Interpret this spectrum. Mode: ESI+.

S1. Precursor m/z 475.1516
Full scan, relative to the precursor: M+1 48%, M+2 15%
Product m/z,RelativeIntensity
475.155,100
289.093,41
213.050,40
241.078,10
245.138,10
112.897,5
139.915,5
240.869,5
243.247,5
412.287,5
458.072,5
Candidate ion formulas, none certain: C23H27N2O7S+ (57% of fragment height). Observed at 6 s.

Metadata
Organism or sample type: Homo sapiens
MS platform: ABI Sciex 6600 TripleTOF
Sample: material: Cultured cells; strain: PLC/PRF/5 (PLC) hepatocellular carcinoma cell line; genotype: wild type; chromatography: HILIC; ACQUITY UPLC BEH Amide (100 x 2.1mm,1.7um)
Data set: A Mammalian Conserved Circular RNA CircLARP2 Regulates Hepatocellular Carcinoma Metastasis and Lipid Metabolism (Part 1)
